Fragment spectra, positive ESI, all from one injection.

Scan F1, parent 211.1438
86.0975 13 C5H12N+
98.0611 10 C5H8NO+
100.0792 4
114.0546 4 C5H8NO2+ loss of C6H11N
138.1278 8 C9H16N+ loss of C2H3NO2
140.1441 3 C9H18N+ loss of C2HNO2
143.9858 3
148.1205 4
148.9401 3
149.9359 3
151.0850 5 C8H11N2O+ loss of C3H8O
154.0740 7
155.1523 3 C9H19N2+ loss of C2O2
155.1831 5
165.0052 4
167.0529 4
178.1774 2
183.0018 3
183.1489 6 C10H19N2O+ loss of CO
188.0225 4
194.0855 3
194.1148 3
204.9724 5
211.1435 100 C11H19N2O2+ (precursor)
Call: Tentatively Cyclo(proline-leucine), CC(C)CC1NC(=O)C2CCCN2C1=O or a related isomer (C11H18N2O2, [M+H]+). Class: Carboxylic acids and derivatives. (p = 0.61). It comes off at 0.6 min.
Possible structures for C11H18N2O2 [M+H]+ (probability): Cyclo(proline-leucine), CC(C)CC1NC(=O)C2CCCN2C1=O 0.44; CCCCC1NC(=O)C2CCCN2C1=O 0.05; not listed 0.51

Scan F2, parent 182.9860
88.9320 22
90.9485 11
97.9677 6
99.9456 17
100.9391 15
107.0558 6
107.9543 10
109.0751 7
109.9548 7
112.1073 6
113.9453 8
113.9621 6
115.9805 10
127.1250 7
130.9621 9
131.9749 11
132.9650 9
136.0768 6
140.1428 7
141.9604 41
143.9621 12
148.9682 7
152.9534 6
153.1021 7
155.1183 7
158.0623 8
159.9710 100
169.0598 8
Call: Reads as inorganic or metal-containing ion. This scan alone may not settle the call. (p = 0.78). It comes off at 0.7 min.

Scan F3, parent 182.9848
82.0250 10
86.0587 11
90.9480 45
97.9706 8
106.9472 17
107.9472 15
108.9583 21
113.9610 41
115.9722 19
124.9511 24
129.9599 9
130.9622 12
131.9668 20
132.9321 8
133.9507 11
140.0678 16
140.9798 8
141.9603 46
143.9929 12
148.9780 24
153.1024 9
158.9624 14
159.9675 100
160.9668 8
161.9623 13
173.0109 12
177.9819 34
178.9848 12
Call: Reads as inorganic or metal-containing ion. This scan alone may not settle the call. (p = 0.78). It comes off at 0.7 min.

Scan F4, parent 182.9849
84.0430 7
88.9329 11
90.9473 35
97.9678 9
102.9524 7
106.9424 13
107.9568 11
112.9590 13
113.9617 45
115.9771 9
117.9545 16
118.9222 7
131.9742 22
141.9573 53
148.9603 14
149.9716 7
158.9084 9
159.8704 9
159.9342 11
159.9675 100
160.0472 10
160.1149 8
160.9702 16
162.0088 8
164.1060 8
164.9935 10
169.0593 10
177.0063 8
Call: Reads as inorganic or metal-containing ion. This scan alone may not settle the call. (p = 0.78). It comes off at 0.7 min.

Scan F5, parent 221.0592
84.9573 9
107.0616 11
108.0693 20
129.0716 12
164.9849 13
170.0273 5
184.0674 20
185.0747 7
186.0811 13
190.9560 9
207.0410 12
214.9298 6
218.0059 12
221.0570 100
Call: Composition C10H10ClN4+; not identified further. This scan alone may not settle the call. It comes off at 0.7 min.

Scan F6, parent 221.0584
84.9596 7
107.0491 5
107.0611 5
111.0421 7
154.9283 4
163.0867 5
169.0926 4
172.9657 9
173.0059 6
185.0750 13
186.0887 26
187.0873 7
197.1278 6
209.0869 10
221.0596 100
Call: Composition C10H10ClN4+; not identified further. This scan alone may not settle the call. It comes off at 0.7 min.

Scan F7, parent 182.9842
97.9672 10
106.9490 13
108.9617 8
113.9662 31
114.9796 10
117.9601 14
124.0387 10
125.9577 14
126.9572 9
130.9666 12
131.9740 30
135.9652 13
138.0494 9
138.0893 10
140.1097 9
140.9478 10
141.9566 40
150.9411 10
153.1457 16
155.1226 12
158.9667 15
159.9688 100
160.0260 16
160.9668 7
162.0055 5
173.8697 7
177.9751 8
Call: Reads as inorganic or metal-containing ion. This scan alone may not settle the call. (p = 0.78). It comes off at 0.8 min.

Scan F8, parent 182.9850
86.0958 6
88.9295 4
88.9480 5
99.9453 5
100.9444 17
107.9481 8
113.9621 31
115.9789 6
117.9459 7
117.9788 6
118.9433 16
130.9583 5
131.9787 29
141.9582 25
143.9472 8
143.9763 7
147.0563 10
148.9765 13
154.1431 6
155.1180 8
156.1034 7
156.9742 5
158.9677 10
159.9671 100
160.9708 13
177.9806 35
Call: Reads as inorganic or metal-containing ion. (p = 0.80). It comes off at 0.8 min.

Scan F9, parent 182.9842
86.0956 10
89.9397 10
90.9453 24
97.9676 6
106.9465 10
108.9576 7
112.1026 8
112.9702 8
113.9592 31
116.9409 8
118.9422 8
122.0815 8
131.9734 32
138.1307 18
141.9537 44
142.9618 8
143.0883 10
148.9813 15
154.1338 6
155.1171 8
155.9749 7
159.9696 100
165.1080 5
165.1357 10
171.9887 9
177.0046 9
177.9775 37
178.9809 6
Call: Reads as inorganic or metal-containing ion. (p = 0.80). It comes off at 0.8 min.

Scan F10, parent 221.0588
107.0580 4
108.0677 10
109.0473 4
109.0693 2
118.0681 3
131.0608 2 C8H7N2+ loss of C2H3ClN2
135.0012 3
135.0464 2
140.9584 2
159.0770 2
169.0612 3
174.0583 5
175.0054 2 C9H4ClN2+ loss of CH6N2
185.0848 15
186.0385 2
186.0884 32
187.0892 2
206.9648 3
221.0584 100 C10H10ClN4+ (precursor)
Call: C10H10ClN4+; most likely C10H9ClN4 as [M+H]+. No structure assigned. This scan alone may not settle the call. (p = 0.91). It comes off at 0.9 min.

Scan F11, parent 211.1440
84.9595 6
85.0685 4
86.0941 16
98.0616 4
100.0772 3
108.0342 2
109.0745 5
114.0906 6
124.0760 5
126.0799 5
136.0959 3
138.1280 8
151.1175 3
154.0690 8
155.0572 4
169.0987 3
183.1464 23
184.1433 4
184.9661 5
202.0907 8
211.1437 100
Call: Composition C11H19N2O2+; not identified further. It comes off at 0.9 min.

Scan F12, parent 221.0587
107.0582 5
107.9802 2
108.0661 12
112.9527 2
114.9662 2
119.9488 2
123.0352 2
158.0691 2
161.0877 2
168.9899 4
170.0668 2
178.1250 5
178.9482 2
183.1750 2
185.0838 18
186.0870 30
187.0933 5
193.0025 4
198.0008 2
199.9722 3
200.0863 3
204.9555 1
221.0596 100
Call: Composition C10H10ClN4+; not identified further. This scan alone may not settle the call. It comes off at 0.9 min.

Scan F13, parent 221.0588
107.0613 11 C6H7N2+
108.0691 10
134.9374 2
146.0937 2
159.0663 2 C8H7N4+ loss of C2H3Cl
169.0561 2
170.0518 4
178.0011 2
185.0821 17 C10H9N4+ loss of HCl
186.0891 44
187.0919 2
188.9426 4
211.0180 3
216.9803 3
221.0585 100 C10H10ClN4+ (precursor)
Call: C10H10ClN4+; most likely C10H9ClN4 as [M+H]+. No structure assigned. (p = 0.86). It comes off at 0.9 min.
Possible structures for C10H9ClN4 [M+H]+ (probability): 4-N-(6-chloropyridazin-3-yl)benzene-1,4-diamine, Nc1ccc(Nc2ccc(Cl)nn2)cc1 0.08; Nc1ccc(Nc2nccc(Cl)n2)cc1 (in silico) 0.07; not listed 0.85

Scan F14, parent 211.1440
86.0961 12 C5H12N+
91.0620 3
98.0451 3
98.0586 12 C5H8NO+
118.9410 2
125.0470 3
125.0675 3
125.9396 3
125.9828 5
126.0792 2
127.0832 3
138.1277 3 C9H16N+ loss of C2H3NO2
144.0001 4
154.0696 2
154.0972 2
165.0559 3
174.9870 3
183.1480 10 C10H19N2O+ loss of CO
189.0066 3
194.9514 2
211.1448 100 C11H19N2O2+ (precursor)
Call: Tentatively Cyclo(proline-leucine), CC(C)CC1NC(=O)C2CCCN2C1=O or a related isomer (C11H18N2O2, [M+H]+). Class: Carboxylic acids and derivatives. (p = 0.61). It comes off at 1.0 min.
Possible structures for C11H18N2O2 [M+H]+ (probability): Cyclo(proline-leucine), CC(C)CC1NC(=O)C2CCCN2C1=O 0.44; CCCCC1NC(=O)C2CCCN2C1=O 0.05; not listed 0.51

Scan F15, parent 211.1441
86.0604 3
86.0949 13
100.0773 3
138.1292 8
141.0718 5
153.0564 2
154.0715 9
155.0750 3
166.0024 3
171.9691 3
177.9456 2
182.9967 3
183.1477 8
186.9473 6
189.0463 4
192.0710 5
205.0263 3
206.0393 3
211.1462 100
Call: Mass differences fit CO to 183.1477. It comes off at 1.1 min.

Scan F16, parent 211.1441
84.9569 4
86.0958 8 C5H12N+
97.0680 3
98.0609 6 C5H8NO+
112.0314 4
114.0854 5
126.0712 2
127.0860 2 C6H11N2O+ loss of C5H8O
140.1416 2 C9H18N+ loss of C2HNO2
154.0717 12
154.0926 3
172.9617 4
175.1149 3
183.1501 3 C10H19N2O+ loss of CO
185.1627 2
191.0378 2
196.9289 3
196.9663 2
197.9510 1
204.9712 2
211.1444 100 C11H19N2O2+ (precursor)
Call: C11H19N2O2+; most likely C11H18N2O2 as [M+H]+. No structure assigned. Class: Carboxylic acids and derivatives. (p = 0.73). It comes off at 1.1 min.
Possible structures for C11H18N2O2 [M+H]+ (probability): Cyclo(proline-leucine), CC(C)CC1NC(=O)C2CCCN2C1=O 0.44; CCCCC1NC(=O)C2CCCN2C1=O 0.03; not listed 0.53

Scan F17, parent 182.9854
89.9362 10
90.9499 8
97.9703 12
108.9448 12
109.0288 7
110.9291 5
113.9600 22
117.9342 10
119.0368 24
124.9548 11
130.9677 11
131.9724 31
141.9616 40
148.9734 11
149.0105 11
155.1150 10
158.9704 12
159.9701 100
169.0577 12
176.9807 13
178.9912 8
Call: Reads as inorganic or metal-containing ion. This scan alone may not settle the call. (p = 0.78). It comes off at 1.1 min.

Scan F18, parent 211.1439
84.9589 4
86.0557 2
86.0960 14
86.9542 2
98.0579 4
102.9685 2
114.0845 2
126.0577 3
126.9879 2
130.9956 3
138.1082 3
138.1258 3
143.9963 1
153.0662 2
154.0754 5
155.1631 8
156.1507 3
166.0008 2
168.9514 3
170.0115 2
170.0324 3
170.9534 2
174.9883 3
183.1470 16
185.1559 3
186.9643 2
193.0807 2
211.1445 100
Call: Best ion formula, uncertain: C11H19N2O2+. It comes off at 1.1 min.

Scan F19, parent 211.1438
84.9586 18
86.0951 21 C5H12N+
98.0689 10
100.0221 9
111.0548 7 C5H7N2O+
114.0415 7
126.0563 7 C6H8NO2+ loss of C5H11N
126.0775 6
127.0056 6
127.0908 5
138.1283 17 C9H16N+ loss of C2H3NO2
140.1439 5 C9H18N+ loss of C2HNO2
154.0740 17
155.1537 12 C9H19N2+ loss of C2O2
166.1189 6
167.1269 10
169.0157 4
179.0357 9
182.9811 7
183.1470 12 C10H19N2O+ loss of CO
188.0398 10
211.1426 100 C11H19N2O2+ (precursor)
Call: C11H19N2O2+; most likely C11H18N2O2 as [M+H]+. No structure assigned. Class: Carboxylic acids and derivatives. (p = 0.71). It comes off at 1.2 min.
Possible structures for C11H18N2O2 [M+H]+ (probability): Cyclo(proline-leucine), CC(C)CC1NC(=O)C2CCCN2C1=O 0.44; not listed 0.56

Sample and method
Instrument: maXis 4G
Run type: blank
Project: AMG Bloom Attack
